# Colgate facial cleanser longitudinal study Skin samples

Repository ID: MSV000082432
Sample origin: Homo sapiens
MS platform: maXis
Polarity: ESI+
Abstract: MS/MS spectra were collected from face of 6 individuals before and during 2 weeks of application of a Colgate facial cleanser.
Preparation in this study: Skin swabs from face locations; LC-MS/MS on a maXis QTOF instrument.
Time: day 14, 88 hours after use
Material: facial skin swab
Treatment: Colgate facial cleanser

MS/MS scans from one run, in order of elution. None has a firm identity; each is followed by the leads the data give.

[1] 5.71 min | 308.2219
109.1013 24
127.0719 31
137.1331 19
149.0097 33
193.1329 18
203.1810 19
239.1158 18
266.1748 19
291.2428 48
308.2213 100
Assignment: Fragment formulas: 266.1748 C15H24NO3+, 109.1013 C8H13+. Ion formula probably C18H30NO3+.

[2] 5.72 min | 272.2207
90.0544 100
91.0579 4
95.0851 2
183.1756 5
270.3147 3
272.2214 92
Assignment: Assigned ions: 183.1756 C12H23O+, 90.0544 C3H8NO2+. [M+H]+ of C15H29NO3; probably 2-(dodecanoylamino)propanoic acid, CCCCCCCCCCCC(=O)NC(C)C(=O)O or a near isomer. Class: Carboxylic acids and derivatives. Confidence 0.82.
Possible structures for C15H29NO3 [M+H]+ (probability): 2-(dodecanoylamino)propanoic acid, CCCCCCCCCCCC(=O)NC(C)C(=O)O: 0.40; N-Dodecanoyl-N-methylglycine, CCCCCCCCCCCC(=O)N(C)CC(=O)O: 0.17; none of these: 0.43

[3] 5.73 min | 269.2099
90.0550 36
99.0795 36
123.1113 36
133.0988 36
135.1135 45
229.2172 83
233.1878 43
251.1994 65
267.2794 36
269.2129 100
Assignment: Main product ions: 251.1994 C16H27O2+, 233.1878 C16H25O+. Ion formula probably C16H29O3+.

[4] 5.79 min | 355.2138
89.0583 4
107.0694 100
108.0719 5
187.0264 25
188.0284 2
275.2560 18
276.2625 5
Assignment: [M+H]+ of C16H34O6S; probably 2-(2-dodecoxyethoxy)ethyl hydrogen sulfate, CCCCCCCCCCCCOCCOCCOS(=O)(=O)O or a near isomer. Confidence 0.76.
Possible structures for C16H34O6S [M+H]+ (probability): 2-(2-dodecoxyethoxy)ethyl hydrogen sulfate, CCCCCCCCCCCCOCCOCCOS(=O)(=O)O: 0.76; none of these: 0.24

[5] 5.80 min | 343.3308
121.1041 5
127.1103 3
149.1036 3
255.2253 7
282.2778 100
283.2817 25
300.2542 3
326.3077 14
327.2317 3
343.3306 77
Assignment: Ion formula probably C20H43N2O2+. A better scan would help confirm this. Confidence 0.73.

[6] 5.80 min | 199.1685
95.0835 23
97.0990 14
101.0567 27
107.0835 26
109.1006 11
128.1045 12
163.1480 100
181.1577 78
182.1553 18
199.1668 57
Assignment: Neutral losses: H2O to 181.1577, 2 H2O to 163.1480.

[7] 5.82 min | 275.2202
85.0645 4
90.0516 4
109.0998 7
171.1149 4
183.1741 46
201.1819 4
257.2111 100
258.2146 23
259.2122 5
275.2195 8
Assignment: Assigned ions: 257.2111 C15H29O3+, 183.1741 C12H23O+, 109.0998 C8H13+, 85.0645 C5H9O+. Tentatively the lipid MG 12:0 (C15H30O4, [M+H]+). Confidence 0.66.

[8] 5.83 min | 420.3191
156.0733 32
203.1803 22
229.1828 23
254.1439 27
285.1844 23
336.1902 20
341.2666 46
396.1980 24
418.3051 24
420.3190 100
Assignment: The ion is C24H42N3O3+. A better scan would help confirm this.

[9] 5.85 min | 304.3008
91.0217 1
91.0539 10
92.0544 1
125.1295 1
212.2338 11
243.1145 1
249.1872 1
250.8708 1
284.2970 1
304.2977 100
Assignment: The ion is C21H38N+.

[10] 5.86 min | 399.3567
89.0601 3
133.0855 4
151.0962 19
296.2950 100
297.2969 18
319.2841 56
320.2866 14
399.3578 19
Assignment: [M+H]+ of C23H46N2O3; probably pendecamaine, CCCCCCCCCCCCCCCC(=O)NCCC[N+](C)(C)CC(=O)[O-] or a near isomer. Class: Carboxylic acids and derivatives. Confidence 0.80.
Possible structures for C23H46N2O3 [M+H]+ (probability): pendecamaine, CCCCCCCCCCCCCCCC(=O)NCCC[N+](C)(C)CC(=O)[O-]: 0.80; none of these: 0.20

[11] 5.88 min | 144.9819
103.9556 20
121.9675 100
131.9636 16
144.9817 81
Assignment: Likely iron adduct ion: FeC3H7NO2+. Confidence 0.95.

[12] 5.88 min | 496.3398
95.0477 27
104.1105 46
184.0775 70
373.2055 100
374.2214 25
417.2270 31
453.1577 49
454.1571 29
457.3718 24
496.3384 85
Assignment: Ion formula probably C24H51NO7P+. Some main peaks are unassigned, so the spectrum may be mixed.

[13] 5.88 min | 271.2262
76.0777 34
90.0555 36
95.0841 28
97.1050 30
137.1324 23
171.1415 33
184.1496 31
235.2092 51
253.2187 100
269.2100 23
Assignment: Ion C16H31O3+, likely [M+H]+ of C16H30O3; structure open.

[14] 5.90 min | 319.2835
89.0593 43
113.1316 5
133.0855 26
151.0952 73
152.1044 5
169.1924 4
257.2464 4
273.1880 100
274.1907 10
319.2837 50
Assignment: Main product ions: 151.0952 C6H15O4+, 113.1316 C8H17+. The ion is C18H39O4+. Confidence 1.00.

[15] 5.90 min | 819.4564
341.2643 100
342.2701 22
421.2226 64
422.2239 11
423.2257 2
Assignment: Ion formula probably C36H76NaO14S2+. Confidence 0.81.

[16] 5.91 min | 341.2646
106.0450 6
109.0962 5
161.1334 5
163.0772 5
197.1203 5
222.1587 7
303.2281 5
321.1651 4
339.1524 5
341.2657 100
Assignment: The ion is C18H38NaO4+. This ion alone may not settle the call.

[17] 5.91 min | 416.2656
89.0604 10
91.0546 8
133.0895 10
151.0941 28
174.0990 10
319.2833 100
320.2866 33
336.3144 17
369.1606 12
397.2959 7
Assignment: [M+NH4]+ of C18H38O7S; a weak lead is 2-[2-(2-dodecoxyethoxy)ethoxy]ethyl hydrogen sulfate, CCCCCCCCCCCCOCCOCCOCCOS(=O)(=O)O or something close to it. Confidence 0.59.
Possible structures for C18H38O7S [M+NH4]+ (probability): 2-[2-(2-dodecoxyethoxy)ethoxy]ethyl hydrogen sulfate, CCCCCCCCCCCCOCCOCCOCCOS(=O)(=O)O: 0.59; none of these: 0.41

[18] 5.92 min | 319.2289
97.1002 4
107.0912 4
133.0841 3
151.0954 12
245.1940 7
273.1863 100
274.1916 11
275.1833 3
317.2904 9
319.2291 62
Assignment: Ion C20H31O3+, likely [M+H]+ of C20H30O3; structure open. A better scan would help confirm this. Confidence 0.79.
Possible structures for C20H30O3 [M+H]+ (probability): ethyl 8-(4-tert-butylphenyl)-8-oxooctanoate, CCOC(=O)CCCCCCC(=O)c1ccc(C(C)(C)C)cc1: 0.12; ethyl 7-oxo-7-(4-pentylphenyl)heptanoate, CCCCCc1ccc(C(=O)CCCCCC(=O)OCC)cc1: 0.07; none of these: 0.81

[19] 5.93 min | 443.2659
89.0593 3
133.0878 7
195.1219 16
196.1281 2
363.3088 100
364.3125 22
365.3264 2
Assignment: [M+H]+ of C20H42O8S; probably CCCCCCCCCCCCOCCOCCOCCOCCOS(=O)(=O)O or a near isomer. Confidence 0.75.
Possible structures for C20H42O8S [M+H]+ (probability): CCCCCCCCCCCCOCCOCCOCCOCCOS(=O)(=O)O: 0.75; none of these: 0.25

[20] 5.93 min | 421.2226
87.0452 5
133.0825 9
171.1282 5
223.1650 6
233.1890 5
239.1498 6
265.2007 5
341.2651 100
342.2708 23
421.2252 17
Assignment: Main product ions: 341.2651 C18H38NaO4+, 239.1498 C10H23O6+, 223.1650 C12H24NaO2+. [M+Na]+ of C18H38O7S; a weak lead is 2-[2-(2-dodecoxyethoxy)ethoxy]ethyl hydrogen sulfate, CCCCCCCCCCCCOCCOCCOCCOS(=O)(=O)O or something close to it. Class: Organic sulfuric acids and derivatives. Confidence 0.52.
Possible structures for C18H38O7S [M+Na]+ (probability): 2-[2-(2-dodecoxyethoxy)ethoxy]ethyl hydrogen sulfate, CCCCCCCCCCCCOCCOCCOCCOS(=O)(=O)O: 0.52; none of these: 0.48

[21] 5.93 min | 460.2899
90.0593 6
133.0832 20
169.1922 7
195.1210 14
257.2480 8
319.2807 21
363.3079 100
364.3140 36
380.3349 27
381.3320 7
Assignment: Ion formula probably C20H46NO8S+. This ion alone may not settle the call. Confidence 0.51.

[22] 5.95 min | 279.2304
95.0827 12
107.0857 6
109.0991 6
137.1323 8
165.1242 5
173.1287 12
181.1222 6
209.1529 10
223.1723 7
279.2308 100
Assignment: The ion is C18H31O2+.

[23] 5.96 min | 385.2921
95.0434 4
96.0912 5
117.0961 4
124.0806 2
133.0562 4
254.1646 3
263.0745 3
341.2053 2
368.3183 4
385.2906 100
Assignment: The ion is C20H42NaO5+. This ion alone may not settle the call.

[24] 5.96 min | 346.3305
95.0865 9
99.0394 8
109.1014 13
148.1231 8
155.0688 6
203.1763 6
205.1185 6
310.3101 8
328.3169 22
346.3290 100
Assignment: Ion formula probably C20H44NO3+.

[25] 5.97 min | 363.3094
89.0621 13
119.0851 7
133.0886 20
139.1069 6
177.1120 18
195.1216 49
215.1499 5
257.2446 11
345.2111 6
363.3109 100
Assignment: [M+H]+ of C20H42O5; probably 3,6,9,12-Tetraoxatetracosan-1-ol, CCCCCCCCCCCCOCCOCCOCCOCCO or a near isomer. Confidence 0.75.
Possible structures for C20H42O5 [M+H]+ (probability): 3,6,9,12-Tetraoxatetracosan-1-ol, CCCCCCCCCCCCOCCOCCOCCOCCO: 0.43; 2-[2-[2-[2-(5-methylundecoxy)ethoxy]ethoxy]ethoxy]ethanol, CCCCCCC(C)CCCCOCCOCCOCCOCCO: 0.03; 2-[2-[2-[2-(3-methylundecoxy)ethoxy]ethoxy]ethoxy]ethanol, CCCCCCCCC(C)CCOCCOCCOCCOCCO: 0.03; 2-[2-[2-[2-(2-methylundecoxy)ethoxy]ethoxy]ethoxy]ethanol, CCCCCCCCCC(C)COCCOCCOCCOCCO: 0.03; 2-[2-[2-[2-(8-methylundecoxy)ethoxy]ethoxy]ethoxy]ethanol, CCCC(C)CCCCCCCOCCOCCOCCOCCO: 0.03; none of these: 0.45

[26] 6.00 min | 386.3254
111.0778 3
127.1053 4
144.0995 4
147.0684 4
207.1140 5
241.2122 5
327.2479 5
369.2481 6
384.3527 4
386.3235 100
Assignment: Ion formula probably C22H44NO4+. A better scan would help confirm this.

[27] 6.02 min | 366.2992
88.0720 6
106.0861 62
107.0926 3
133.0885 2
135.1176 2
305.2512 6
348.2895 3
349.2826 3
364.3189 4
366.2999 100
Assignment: Tentatively the lipid FA 18:3 amide of diethanolamine (C22H39NO3, [M+H]+). A better scan would help confirm this. Confidence 0.60.

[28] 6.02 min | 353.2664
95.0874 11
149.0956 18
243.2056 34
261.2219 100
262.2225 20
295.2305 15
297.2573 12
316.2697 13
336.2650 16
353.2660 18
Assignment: Main product ions: 261.2219 C18H29O+, 149.0956 C10H13O+. Tentatively the lipid MG 18:3 (C21H36O4, [M+H]+). Confidence 0.58.

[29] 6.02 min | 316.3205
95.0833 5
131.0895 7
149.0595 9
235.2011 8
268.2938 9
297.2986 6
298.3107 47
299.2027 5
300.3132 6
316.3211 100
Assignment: Ion C19H42NO2+, likely [M+H]+ of C19H41NO2; structure open.

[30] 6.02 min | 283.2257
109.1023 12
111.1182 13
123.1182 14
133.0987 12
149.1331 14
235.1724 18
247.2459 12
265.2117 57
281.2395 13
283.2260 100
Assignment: Ion formula probably C17H31O3+.
